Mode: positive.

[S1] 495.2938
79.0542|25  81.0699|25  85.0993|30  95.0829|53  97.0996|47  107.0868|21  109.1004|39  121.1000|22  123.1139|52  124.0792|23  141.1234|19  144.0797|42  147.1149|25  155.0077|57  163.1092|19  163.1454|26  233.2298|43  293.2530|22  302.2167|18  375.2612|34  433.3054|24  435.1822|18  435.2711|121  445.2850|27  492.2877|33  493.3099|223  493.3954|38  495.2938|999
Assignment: Mass differences fit C2H4O2 to 435.2711. By mass alone: 144.0797 C10H10N+, 121.1000 C9H13+, 109.1004 C8H13+, 81.0699 C6H9+, 79.0542 C6H7+. Observed at 342 s.

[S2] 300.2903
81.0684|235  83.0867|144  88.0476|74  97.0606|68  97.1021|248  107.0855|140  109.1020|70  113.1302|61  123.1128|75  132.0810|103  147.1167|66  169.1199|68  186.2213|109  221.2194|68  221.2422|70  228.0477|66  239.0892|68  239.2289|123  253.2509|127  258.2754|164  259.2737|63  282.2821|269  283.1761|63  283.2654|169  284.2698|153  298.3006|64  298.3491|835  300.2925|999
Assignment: No confident match or formula. Observed at 344 s.

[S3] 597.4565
85.1004|159(C6H13+)  87.0431|55(C4H7O2+)  89.0587|999(C4H9O2+)  90.0634|31  97.1006|42(C7H13+)  99.1158|82(C7H15+)  107.0695|50(C4H11O3+)  111.1153|35  113.1320|70(C8H17+)  117.0904|97(C6H13O2+)  127.1472|61(C9H19+)  131.0702|35  133.0851|951(C6H13O3+)  134.0882|47  161.1157|28  177.1109|467(C8H17O4+)  183.2107|122  221.1386|106  227.2358|97(C15H31O+)  255.2308|176(C16H31O2+)  265.1641|34  271.2620|165(C17H35O2+)  283.1750|30  315.2906|86  327.2031|28  371.2274|33  415.2552|97  597.4565|99(precursor)
Assignment: Ion C31H65O10+, likely [M+H]+ of C31H64O10; structure open. (p = 0.89). Observed at 351 s.
Structure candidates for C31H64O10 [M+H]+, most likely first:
CCCCCCCCCCCCCOCCOCCOCCOCCOCCOCCOCCOCCOCCO: 0.19
CC(C)CCCCCCCCCCOCCOCCOCCOCCOCCOCCOCCOCCOCCO: 0.05
CCCCCCCCCCC(C)COCCOCCOCCOCCOCCOCCOCCOCCOCCO: 0.04
other: 0.72

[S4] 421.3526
83.0828|80  85.1001|202(C6H13+)  89.0585|999  90.0613|37  97.0979|55  99.1149|125  105.0673|39  107.0714|80  111.1172|43  113.1304|111  121.1042|42  127.1483|86(C9H19+)  133.0847|996  134.0849|37  135.0893|31  151.0938|69  177.1125|337  178.1193|31  183.2126|85  195.1235|118  221.1380|43  239.1489|499  240.1517|71  255.2318|307  256.2356|39  271.2535|37  419.3662|53  421.3542|98(precursor)
Assignment: Ion C23H49O6+, likely [M+H]+ of C23H48O6; structure open. This scan alone may not settle the call. (p = 0.76). Observed at 357 s.
Structure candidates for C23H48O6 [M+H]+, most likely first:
2-[2-[2-[2-(2-tridecoxyethoxy)ethoxy]ethoxy]ethoxy]ethanol, CCCCCCCCCCCCCOCCOCCOCCOCCOCCO: 0.10
other: 0.90

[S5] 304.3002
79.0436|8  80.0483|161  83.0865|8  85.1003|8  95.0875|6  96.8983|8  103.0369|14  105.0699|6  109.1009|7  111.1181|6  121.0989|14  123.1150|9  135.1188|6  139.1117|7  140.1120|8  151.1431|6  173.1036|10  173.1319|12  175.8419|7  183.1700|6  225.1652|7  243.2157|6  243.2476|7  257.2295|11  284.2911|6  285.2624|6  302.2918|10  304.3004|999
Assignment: By mass alone: 80.0483 C5H6N+. Ranked ion formulas (unconfirmed): C21H38N+ 0.21. Observed at 358 s.

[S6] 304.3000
78.0302|7  80.0487|245(C5H6N+)  81.0546|6  83.0830|6  89.0634|9  91.0550|9  95.0495|7  95.0844|6  97.0997|14(C7H13+)  107.0709|6  120.0794|6  121.1038|11  123.1161|7  135.1149|7  175.1493|10  183.0553|6  185.1562|6  187.0056|5  211.0838|8  239.8847|7  252.1929|6  257.1796|7  285.2225|6  304.2995|999(precursor)
Assignment: The ion is C21H38N+. Class: Pyridines and derivatives. This scan alone may not settle the call. (p = 0.98). Observed at 359 s.

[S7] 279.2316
81.0688|502(C6H9+)  82.0725|89  83.0842|246(C6H11+)  91.0494|73  93.0693|75(C7H9+)  95.0850|597(C7H11+)  107.0864|73  109.1006|424(C8H13+)  123.0815|80  123.1143|204  125.0956|53(C8H13O+)  132.9719|58  137.1277|100  147.1171|60  152.1141|78  159.1200|89  171.9936|53  173.1305|71  181.1212|73(C11H17O2+ (loss of C7H14))  191.1392|64  201.1644|69  215.1286|89  219.1713|80  223.1665|164  243.2088|64(C18H27+ (loss of 2 H2O))  261.2265|60  262.2337|62  279.2306|999(precursor)
Assignment: Ion C18H31O2+, likely [M+H]+ of C18H30O2; structure open. This scan alone may not settle the call. (p = 0.72). Observed at 360 s.

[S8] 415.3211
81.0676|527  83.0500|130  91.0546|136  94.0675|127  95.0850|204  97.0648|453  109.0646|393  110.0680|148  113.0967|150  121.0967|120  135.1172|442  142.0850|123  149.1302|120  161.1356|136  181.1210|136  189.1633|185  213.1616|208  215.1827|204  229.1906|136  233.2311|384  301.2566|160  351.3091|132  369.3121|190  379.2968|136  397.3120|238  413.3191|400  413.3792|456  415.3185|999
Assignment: Mass differences fit 2 H2O to 379.2968. By mass alone: 121.0967 C4H13N2O2+, 109.0646 C7H9O+, 97.0648 C6H9O+, 95.0850 C7H11+. Observed at 361 s.

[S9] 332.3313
89.0571|7  91.0531|211(C7H7+)  92.0565|7  95.0864|10  109.1014|7  119.0816|7  136.1119|8  187.1343|5  227.1987|8  240.2681|105(C16H34N+ (loss of C7H8))  241.2700|13  313.3328|9  330.3388|27  332.3308|999(precursor)
Assignment: Tentatively Benzyl-dimethyl-tetradecylammonium, CCCCCCCCCCCCCC[N+](C)(C)Cc1ccccc1 or a related isomer (C23H42N, [M]+). This scan alone may not settle the call. (p = 0.52). Observed at 362 s.
Structure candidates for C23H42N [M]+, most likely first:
Benzyl-dimethyl-tetradecylammonium, CCCCCCCCCCCCCC[N+](C)(C)Cc1ccccc1: 0.52
other: 0.48

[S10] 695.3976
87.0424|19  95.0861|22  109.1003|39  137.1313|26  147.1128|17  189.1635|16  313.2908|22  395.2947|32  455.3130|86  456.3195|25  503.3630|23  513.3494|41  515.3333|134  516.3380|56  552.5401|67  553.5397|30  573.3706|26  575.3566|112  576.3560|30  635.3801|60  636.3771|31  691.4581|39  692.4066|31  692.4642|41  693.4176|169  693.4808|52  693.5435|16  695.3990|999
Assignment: Mass differences fit C6H12O6 to 515.3333. By mass alone: 137.1313 C10H17+, 109.1003 C8H13+. Observed at 362 s.

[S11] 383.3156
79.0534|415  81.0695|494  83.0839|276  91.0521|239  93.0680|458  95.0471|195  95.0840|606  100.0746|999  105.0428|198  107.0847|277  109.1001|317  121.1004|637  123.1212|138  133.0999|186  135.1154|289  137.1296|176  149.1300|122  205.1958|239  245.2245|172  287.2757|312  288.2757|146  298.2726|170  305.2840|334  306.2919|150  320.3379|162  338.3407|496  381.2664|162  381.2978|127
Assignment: The ion is C23H43O4+. Observed at 364 s.

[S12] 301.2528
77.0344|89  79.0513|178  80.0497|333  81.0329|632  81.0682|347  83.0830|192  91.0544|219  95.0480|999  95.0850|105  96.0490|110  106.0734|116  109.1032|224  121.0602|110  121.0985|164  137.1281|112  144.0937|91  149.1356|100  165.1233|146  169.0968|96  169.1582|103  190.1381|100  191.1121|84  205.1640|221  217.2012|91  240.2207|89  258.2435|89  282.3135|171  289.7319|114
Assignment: Ion formula probably C21H33O+. Much of the strong signal is not assigned to this ion. Observed at 365 s.

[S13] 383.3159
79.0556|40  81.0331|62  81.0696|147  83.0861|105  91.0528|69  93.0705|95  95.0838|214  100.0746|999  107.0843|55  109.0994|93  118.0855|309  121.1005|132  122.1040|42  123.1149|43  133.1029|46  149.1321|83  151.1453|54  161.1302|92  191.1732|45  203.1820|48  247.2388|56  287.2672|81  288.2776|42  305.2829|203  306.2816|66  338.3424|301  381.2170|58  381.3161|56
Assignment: Ion formula probably C23H43O4+. This scan alone may not settle the call. Much of the strong signal is not assigned to this ion. Observed at 366 s.

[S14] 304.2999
80.0486|196(C5H6N+)  81.0509|7  85.1014|6  95.0848|7  304.2998|999(precursor)
Assignment: Likely Cetylpyridinium, CCCCCCCCCCCCCCCC[n+]1ccccc1 or a close isomer (C21H38N, [M]+). (p = 0.81). Observed at 376 s.
Structure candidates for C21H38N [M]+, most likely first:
Cetylpyridinium, CCCCCCCCCCCCCCCC[n+]1ccccc1: 0.81
other: 0.19

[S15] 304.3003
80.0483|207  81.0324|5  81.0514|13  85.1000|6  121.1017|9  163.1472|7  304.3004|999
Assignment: By mass alone: 80.0483 C5H6N+. Ranked ion formulas (unconfirmed): C21H38N+ 0.70. Observed at 376 s.

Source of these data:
Species: Homo sapiens
Mass spectrometer: maXis
Extract: 90% ethanol
Material: feces (swab extract)
Title: AMG 500 09202016
MassIVE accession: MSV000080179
